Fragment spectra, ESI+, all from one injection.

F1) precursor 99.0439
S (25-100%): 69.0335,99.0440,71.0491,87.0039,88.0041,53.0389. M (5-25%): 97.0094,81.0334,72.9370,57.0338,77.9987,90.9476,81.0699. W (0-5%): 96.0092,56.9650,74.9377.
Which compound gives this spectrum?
Best ion formula, uncertain: C5H7O2+. Confidence 0.64. Retention 7.5 min.
Structure candidates, most likely first: 4-methylfuran-3-one, CC1=COCC1=O as [M+H]+ (6%); Levulinic acid, CC(=O)CCC(=O)O as [M+H-H2O]+ (4%); not listed (90%)
Peak assignments: 99.0440: C5H7O2+ (precursor); 81.0334: C5H5O+ loss of H2O; 71.0491: C4H7O+ loss of CO; 69.0335: C4H5O+ loss of CH2O; 57.0338: C3H5O+ loss of C2H2O; 53.0389: C4H5+ loss of CH2O2

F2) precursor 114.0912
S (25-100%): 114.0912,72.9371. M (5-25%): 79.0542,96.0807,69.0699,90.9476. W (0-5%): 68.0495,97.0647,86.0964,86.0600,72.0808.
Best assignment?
Likely formula C6H11NO ([M+H]+, ion C6H12NO+). Retention 7.5 min.

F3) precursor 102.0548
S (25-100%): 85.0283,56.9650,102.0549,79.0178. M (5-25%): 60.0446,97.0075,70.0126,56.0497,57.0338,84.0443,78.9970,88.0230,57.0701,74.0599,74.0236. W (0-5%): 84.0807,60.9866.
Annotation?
Likely formula C4H7NO2 ([M+H]+, ion C4H8NO2+). Confidence 0.72. Retention 7.5 min.
Structure candidates for C4H7NO2 [M+H]+, most likely first: Acetoacetamide, CC(=O)CC(N)=O (17%); not listed (83%)
Peak assignments: 102.0549: C4H8NO2+ (precursor); 85.0283: C4H5O2+ loss of NH3; 84.0443: C4H6NO+ loss of H2O; 74.0599: C3H8NO+ loss of CO; 74.0236: C2H4NO2+ loss of C2H4; 60.0446: C2H6NO+ loss of C2H2O; 57.0338: C3H5O+ loss of CH3NO; 56.0497: C3H6N+ loss of CH2O2

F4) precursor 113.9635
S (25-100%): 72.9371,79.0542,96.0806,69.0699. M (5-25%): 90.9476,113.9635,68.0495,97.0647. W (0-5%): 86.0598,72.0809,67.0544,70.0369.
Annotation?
Likely iron adduct ion: FeC2H4NO+. Confidence 0.97. Retention 7.5 min.

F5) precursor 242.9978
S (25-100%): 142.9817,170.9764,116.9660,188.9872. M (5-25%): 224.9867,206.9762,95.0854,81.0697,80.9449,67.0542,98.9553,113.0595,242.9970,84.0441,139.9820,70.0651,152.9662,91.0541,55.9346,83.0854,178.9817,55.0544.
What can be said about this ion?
Losses from the precursor: H2O to 224.9867, 2 H2O to 206.9762, C6H10O5 to 80.9449. Retention 7.4 min.

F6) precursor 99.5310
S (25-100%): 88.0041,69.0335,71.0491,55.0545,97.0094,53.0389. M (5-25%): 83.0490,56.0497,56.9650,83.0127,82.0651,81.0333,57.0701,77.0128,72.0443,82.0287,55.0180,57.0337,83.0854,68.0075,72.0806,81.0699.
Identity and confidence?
Unknown. Retention 7.5 min.

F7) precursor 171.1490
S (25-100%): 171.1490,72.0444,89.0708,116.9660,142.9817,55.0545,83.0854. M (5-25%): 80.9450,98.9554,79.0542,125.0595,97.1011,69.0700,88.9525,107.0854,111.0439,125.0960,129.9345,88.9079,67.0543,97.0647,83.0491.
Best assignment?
Likely formula C9H18N2O ([M+H]+, ion C9H19N2O+). Confidence 0.84. Retention 7.4 min.
Structure candidates for C9H18N2O [M+H]+, most likely first: 3-Cyclohexyl-1,1-dimethylurea, CN(C)C(=O)NC1CCCCC1 (13%); not listed (87%)
Peak assignments: 171.1490: C9H19N2O+ (precursor); 125.0960: C8H13O+ loss of CH6N2; 107.0854: C8H11+ loss of CH8N2O; 97.1011: C7H13+ loss of C2H6N2O; 97.0647: C6H9O+ loss of C3H10N2; 89.0708: C3H9N2O+ loss of C6H10; 83.0854: C6H11+ loss of C3H8N2O; 83.0491: C5H7O+ loss of C4H12N2; 79.0542: C6H7+ loss of C3H12N2O; 72.0444: C3H6NO+ loss of C6H13N; 69.0700: C5H9+; 67.0543: C5H7+; 55.0545: C4H7+

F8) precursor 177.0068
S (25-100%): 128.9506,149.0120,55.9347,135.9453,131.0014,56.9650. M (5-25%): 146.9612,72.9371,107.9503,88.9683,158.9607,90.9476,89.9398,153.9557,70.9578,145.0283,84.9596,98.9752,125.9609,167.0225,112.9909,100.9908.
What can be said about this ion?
Reads as inorganic or metal-containing ion. Confidence 0.80. Retention 7.5 min.

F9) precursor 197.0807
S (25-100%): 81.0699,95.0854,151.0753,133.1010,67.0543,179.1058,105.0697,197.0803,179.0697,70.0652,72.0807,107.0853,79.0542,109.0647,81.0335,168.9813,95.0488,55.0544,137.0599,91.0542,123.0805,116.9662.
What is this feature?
Losses from the precursor: H2O to 179.0697, CH2O2 to 151.0753, C2H4O2 to 137.0599, C2H2O3 to 123.0805. Fragments with one fitting formula: 151.0753 C9H11O2+, 137.0599 C8H9O2+, 123.0805 C8H11O+, 109.0647 C7H9O+, 107.0853 C8H11+, 105.0697 C8H9+, 95.0854 C7H11+, 95.0488 C6H7O+, 91.0542 C7H7+, 81.0699 C6H9+, 81.0335 C5H5O+, 79.0542 C6H7+, 67.0543 C5H7+, 55.0544 C4H7+. Commonly read as 91.0542 (benzyl or tropylium), though other structures fit. Retention 7.5 min.

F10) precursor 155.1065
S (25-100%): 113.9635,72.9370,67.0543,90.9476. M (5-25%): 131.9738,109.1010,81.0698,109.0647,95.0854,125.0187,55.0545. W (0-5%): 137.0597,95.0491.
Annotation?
Likely formula C9H14O2 ([M+H]+, ion C9H15O2+). Some main peaks are unassigned, so the spectrum may be mixed. Retention 7.4 min.

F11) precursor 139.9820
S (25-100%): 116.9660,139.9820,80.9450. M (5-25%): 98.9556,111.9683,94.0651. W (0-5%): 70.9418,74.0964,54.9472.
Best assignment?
Reads as inorganic or metal-containing ion. Confidence 0.80. Retention 7.4 min.

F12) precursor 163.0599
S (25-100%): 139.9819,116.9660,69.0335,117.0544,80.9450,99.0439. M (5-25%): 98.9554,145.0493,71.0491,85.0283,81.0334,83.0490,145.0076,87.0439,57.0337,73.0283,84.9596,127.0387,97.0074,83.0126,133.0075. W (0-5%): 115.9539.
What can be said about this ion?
Composition C6H11O5+; not identified further. Some main peaks are unassigned, so the spectrum may be mixed. Retention 7.4 min.

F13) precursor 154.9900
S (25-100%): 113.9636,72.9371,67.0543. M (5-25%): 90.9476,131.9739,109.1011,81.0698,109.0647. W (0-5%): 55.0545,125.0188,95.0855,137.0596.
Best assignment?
Likely iron adduct ion: FeC4H7N2O+. Confidence 0.91. Retention 7.5 min.

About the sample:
Sample origin: Mus musculus
Acquired on: Q Exactive
Sample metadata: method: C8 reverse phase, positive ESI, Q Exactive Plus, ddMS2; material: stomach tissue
Dataset: Mice GIMap Stomach Positive
Accession: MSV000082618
